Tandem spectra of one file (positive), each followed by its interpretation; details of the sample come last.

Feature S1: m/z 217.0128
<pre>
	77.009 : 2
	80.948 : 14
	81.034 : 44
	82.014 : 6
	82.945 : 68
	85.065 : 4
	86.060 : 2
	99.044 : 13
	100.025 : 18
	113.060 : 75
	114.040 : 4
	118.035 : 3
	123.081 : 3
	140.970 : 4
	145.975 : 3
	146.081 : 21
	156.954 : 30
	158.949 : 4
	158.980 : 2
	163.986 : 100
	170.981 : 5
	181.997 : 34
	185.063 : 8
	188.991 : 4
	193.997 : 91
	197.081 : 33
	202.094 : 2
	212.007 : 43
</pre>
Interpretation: By mass alone: 81.034 C5H5O+. Retention 0.8 min.

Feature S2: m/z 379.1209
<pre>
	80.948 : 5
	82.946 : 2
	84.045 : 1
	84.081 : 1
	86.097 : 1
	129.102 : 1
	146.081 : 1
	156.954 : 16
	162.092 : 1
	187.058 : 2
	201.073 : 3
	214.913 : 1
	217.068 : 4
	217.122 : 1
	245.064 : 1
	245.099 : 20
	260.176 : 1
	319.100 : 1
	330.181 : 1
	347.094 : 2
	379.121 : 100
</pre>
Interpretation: Neutral losses: CH4O to 347.094, C6H10O5 to 217.068. Ion C13H24NaO11+, likely [M+Na]+ of C13H24O11; structure open. Retention 0.8 min.
Candidates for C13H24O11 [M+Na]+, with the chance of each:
- COC1OC(C(O)C2OC(CO)C(O)C(O)C2O)C(O)C(O)C1O 0.05
- COC1(CO)OC(COC2(CO)OC(CO)C(O)C2O)C(O)C1O 0.03
- COC1OC(CO)C(O)C(OC2OC(CO)C(O)C(O)C2O)C1O 0.03
- none of these 0.89

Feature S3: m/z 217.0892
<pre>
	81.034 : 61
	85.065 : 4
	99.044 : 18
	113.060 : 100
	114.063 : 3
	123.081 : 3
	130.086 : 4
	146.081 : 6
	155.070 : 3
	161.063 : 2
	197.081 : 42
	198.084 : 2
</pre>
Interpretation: By mass alone: 113.060 C6H9O2+, 99.044 C5H7O2+, 81.034 C5H5O+. Retention 0.9 min.

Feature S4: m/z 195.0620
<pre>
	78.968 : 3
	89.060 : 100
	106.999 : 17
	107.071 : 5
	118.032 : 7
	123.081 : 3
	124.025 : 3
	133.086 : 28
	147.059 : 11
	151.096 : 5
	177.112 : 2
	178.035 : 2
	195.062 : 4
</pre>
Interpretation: Neutral losses: CH4S to 147.059. Best ion formula, uncertain: C6H15N2OS2+. This scan alone may not settle the call. Some main peaks are unassigned, so the spectrum may be mixed. Retention 1.8 min.

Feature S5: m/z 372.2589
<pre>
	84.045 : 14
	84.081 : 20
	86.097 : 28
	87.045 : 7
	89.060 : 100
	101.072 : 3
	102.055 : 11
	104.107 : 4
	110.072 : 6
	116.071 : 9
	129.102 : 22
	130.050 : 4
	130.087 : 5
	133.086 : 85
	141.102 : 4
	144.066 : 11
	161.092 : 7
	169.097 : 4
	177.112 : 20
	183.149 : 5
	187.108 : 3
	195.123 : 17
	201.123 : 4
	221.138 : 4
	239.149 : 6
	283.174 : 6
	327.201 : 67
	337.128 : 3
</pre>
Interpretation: Neutral losses: C2H7N to 327.201. Best ion formula, uncertain: C16H38NO8+. Likely class: Organooxygen compounds. Retention 2.8 min.

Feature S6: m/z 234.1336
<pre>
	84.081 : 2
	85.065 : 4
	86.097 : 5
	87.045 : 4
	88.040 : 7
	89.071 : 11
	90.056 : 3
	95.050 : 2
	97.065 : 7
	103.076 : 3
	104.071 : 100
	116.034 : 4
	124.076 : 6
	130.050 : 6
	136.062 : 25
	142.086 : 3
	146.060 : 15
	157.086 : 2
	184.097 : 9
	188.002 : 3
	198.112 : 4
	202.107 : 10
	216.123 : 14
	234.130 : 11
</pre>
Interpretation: Neutral losses: H2O to 216.123, CH4O to 202.107. [M+H]+ of C10H19NO5; a weak lead is Methyl pantothenate, COC(=O)CCNC(=O)C(O)C(C)(C)CO or something close to it. Likely class: Carboxylic acids and derivatives. Retention 3.0 min.
Candidates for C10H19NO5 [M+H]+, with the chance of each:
- Methyl pantothenate, COC(=O)CCNC(=O)C(O)C(C)(C)CO 0.43
- none of these 0.57

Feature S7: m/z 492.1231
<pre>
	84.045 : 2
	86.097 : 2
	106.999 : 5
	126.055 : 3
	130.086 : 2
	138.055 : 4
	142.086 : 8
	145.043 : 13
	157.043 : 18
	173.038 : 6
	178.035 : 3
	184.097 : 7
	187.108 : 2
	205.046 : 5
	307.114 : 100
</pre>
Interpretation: By mass alone: 142.086 C7H12NO2+. Formula candidates: C20H27N3NaO6S2+ (100% of fragment height). Retention 3.1 min.

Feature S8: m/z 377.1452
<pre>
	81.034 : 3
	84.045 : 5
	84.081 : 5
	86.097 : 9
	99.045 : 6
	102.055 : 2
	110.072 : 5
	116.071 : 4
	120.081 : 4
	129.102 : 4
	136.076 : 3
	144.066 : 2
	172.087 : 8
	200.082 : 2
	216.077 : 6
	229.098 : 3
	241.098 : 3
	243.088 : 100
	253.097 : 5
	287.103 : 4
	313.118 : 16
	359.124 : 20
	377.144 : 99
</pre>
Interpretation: By mass alone: 172.087 C10H10N3+, 110.072 C5H8N3+, 99.045 C5H7O2+, 86.097 C5H12N+. Formula candidates: C17H21N4O6+ (81% of fragment height). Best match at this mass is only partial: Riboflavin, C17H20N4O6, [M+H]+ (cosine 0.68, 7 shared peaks). Retention 3.8 min.

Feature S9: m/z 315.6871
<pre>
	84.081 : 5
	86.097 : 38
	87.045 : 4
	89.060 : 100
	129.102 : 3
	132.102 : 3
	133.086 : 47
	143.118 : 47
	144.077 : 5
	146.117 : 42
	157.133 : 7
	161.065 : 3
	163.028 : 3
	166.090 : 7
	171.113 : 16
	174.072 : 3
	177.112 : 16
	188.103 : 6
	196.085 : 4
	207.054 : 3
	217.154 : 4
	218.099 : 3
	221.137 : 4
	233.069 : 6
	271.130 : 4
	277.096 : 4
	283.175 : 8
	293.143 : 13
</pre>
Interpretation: By mass alone: 89.060 C4H9O2+, 86.097 C5H12N+. Often a marker: 89.060 (polyethylene glycol unit), 86.097 (leucine or isoleucine immonium); isomers are possible. Retention 4.5 min.

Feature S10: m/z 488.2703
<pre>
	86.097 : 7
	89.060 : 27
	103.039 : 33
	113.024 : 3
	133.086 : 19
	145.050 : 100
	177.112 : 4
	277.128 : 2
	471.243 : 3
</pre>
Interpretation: By mass alone: 145.050 C6H9O4+, 103.039 C4H7O3+, 89.060 C4H9O2+, 86.097 C5H12N+. Often a marker: 89.060 (polyethylene glycol unit); isomers are possible. Retention 4.9 min.

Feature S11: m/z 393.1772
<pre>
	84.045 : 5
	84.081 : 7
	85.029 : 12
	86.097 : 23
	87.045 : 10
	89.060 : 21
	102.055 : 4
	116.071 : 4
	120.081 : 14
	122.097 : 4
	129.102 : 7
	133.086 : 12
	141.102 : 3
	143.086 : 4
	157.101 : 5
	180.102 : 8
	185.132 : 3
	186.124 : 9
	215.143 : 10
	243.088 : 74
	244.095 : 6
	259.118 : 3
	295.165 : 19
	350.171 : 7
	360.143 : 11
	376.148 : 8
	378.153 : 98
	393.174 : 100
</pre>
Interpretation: By mass alone: 157.101 C12H13+, 129.102 C6H13N2O+, 120.081 C8H10N+, 89.060 C4H9O2+, 87.045 C4H7O2+, 86.097 C5H12N+, 85.029 C4H5O2+. Often a marker: 89.060 (polyethylene glycol unit), 86.097 (leucine or isoleucine immonium); isomers are possible. Formula candidates: C18H25N4O6+ (93% of fragment height). Retention 4.9 min.

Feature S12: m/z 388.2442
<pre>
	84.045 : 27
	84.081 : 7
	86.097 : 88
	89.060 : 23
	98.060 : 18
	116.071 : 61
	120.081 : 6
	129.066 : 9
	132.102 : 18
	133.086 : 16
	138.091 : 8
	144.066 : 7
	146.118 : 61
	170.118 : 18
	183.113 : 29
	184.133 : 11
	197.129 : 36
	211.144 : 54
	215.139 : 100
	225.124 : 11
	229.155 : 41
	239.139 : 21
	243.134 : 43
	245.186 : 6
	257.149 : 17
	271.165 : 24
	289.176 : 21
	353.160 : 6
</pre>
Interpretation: By mass alone: 170.118 C9H16NO2+, 146.118 C7H16NO2+, 132.102 C6H14NO2+, 116.071 C5H10NO2+, 98.060 C5H8NO+, 89.060 C4H9O2+, 86.097 C5H12N+, 84.045 C4H6NO+. Often a marker: 89.060 (polyethylene glycol unit), 86.097 (leucine or isoleucine immonium), 84.045 (glutamate or glutamine fragment); isomers are possible. Formula candidates: C18H34N3O6+ (100% of fragment height). If right, neutral C18H33N3O6, [M+H]+. Retention 5.2 min.

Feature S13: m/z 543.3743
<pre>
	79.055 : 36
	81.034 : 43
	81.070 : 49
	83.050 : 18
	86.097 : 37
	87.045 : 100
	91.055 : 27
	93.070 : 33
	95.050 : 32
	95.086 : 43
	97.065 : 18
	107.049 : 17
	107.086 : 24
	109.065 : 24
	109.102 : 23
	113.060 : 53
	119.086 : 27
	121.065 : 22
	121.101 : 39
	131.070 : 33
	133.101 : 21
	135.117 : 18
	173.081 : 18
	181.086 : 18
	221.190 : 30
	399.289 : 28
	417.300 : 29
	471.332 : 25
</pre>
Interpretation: By mass alone: 131.070 C6H11O3+, 113.060 C6H9O2+, 95.086 C7H11+, 93.070 C7H9+, 87.045 C4H7O2+, 86.097 C5H12N+, 81.070 C6H9+, 81.034 C5H5O+. Often a marker: 86.097 (leucine or isoleucine immonium); isomers are possible. Formula candidates: C27H51N4O7+ (95% of fragment height). Retention 5.6 min.

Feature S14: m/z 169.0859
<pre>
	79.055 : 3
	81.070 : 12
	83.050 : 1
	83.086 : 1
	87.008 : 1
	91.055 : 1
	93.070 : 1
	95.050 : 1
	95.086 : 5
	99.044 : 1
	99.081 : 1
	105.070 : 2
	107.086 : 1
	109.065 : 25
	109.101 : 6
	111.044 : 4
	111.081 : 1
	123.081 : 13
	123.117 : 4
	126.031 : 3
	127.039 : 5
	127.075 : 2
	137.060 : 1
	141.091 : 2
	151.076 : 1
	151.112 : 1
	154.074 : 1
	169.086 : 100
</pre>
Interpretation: Neutral losses: C3H6 to 127.039, C2H4O2 to 109.065, C2H2O3 to 95.086. Ion C9H13O3+, likely [M+H]+ of C9H12O3; structure open. Retention 6.0 min.
Candidates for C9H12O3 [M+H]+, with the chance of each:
- 3-methyl-2-(3-oxobutyl)-2H-furan-5-one, CC(=O)CCC1OC(=O)C=C1C 0.13
- 3,5-dimethyl-5-(2-oxopropyl)furan-2-one, CC(=O)CC1(C)C=C(C)C(=O)O1 0.13
- CC(=O)CCC1=C(C)COC1=O (in silico) 0.05
- none of these 0.69

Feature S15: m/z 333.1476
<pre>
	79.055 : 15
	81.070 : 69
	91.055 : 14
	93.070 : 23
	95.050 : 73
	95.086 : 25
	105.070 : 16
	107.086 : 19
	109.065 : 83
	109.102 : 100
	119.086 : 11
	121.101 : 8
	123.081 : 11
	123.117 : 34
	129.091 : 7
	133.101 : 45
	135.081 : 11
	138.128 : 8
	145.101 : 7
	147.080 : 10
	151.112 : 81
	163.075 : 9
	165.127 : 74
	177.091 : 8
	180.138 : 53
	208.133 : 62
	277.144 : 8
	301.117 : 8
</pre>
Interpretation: By mass alone: 165.127 C11H17O+, 151.112 C10H15O+, 123.117 C9H15+, 109.102 C8H13+, 109.065 C7H9O+, 95.086 C7H11+, 95.050 C6H7O+, 81.070 C6H9+. Formula candidates: C14H25N2O5S+ (100% of fragment height); C22H21O3+ (87% of fragment height); C17H22ClN4O+ (93% of fragment height). If right, neutral C14H24N2O5S, [M+H]+. Retention 6.1 min.

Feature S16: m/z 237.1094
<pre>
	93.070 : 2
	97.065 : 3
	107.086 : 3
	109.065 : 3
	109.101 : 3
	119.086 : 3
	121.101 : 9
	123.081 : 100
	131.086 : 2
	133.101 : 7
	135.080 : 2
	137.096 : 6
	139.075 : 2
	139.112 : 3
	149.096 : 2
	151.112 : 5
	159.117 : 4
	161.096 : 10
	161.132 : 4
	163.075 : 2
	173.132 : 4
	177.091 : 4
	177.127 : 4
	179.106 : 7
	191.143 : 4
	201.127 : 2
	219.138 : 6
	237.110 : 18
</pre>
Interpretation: Best ion formula, uncertain: C11H18NaO4+. This spectrum alone may not be enough to confirm it. Retention 6.5 min.

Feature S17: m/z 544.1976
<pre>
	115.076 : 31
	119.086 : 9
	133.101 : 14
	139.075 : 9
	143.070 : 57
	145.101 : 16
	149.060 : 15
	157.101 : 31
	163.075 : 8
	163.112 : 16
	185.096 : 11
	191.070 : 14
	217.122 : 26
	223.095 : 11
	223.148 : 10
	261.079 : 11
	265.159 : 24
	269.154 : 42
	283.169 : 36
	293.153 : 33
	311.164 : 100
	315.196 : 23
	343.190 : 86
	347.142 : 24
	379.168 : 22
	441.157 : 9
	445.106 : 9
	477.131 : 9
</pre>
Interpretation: By mass alone: 163.112 C11H15O+, 157.101 C12H13+, 145.101 C11H13+, 143.070 C7H11O3+, 119.086 C9H11+, 115.076 C6H11O2+. Retention 7.6 min.

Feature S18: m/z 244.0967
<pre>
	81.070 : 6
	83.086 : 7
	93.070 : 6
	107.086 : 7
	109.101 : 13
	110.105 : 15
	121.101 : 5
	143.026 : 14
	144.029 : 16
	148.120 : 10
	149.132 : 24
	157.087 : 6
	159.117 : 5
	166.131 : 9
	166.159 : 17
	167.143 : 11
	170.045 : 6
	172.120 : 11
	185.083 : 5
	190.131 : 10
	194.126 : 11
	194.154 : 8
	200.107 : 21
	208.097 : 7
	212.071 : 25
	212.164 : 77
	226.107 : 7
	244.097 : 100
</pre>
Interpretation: Neutral losses: CH4O to 212.071, CO2 to 200.107. By mass alone: 109.101 C8H13+, 107.086 C8H11+, 93.070 C7H9+, 83.086 C6H11+, 81.070 C6H9+. Retention 8.2 min.

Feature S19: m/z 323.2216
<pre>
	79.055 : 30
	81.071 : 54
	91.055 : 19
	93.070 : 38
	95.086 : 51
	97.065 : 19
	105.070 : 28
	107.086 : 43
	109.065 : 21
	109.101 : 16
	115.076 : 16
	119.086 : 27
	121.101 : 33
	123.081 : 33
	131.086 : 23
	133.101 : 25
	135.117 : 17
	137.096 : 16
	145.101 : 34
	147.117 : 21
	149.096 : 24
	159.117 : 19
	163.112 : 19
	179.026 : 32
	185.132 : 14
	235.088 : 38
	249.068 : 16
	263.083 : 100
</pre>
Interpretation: Ion C19H31O4+, likely [M+H]+ of C19H30O4; structure open. Retention 8.6 min.

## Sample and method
Source given for the study: environmental samples
MS platform: Q Exactive
Extract: PPL solid-phase extraction
Material: seawater dissolved organic matter
Title: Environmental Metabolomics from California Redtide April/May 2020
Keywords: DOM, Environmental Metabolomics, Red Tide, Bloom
